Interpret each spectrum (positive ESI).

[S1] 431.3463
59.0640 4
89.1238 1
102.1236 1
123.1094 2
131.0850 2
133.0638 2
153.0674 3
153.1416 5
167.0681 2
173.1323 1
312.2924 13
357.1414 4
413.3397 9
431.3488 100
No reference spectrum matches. Formula: undetermined. Precursor loses H2O to 413.3397. By mass alone: 173.1323 C13H17+. Retention time: 3.0 min.

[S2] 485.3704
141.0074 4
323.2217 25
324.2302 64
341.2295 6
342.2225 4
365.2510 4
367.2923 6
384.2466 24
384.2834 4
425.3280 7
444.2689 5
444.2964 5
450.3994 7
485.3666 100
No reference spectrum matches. Formula candidates: C25H49N4O5+, score 0.20. Retention time: 3.2 min.

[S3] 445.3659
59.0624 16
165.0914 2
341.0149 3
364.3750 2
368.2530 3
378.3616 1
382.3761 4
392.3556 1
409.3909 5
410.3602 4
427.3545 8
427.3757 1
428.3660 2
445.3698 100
Ion formula probably C29H49O3+. This spectrum alone may not be enough to confirm it. Retention time: 3.1 min.

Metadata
Source: Homo sapiens
This injection: material: serum; method: positive mode QTOF; clinical group: fatty liver disease (NAFLD); treatment: subcutaneous leptin; time: baseline
Study: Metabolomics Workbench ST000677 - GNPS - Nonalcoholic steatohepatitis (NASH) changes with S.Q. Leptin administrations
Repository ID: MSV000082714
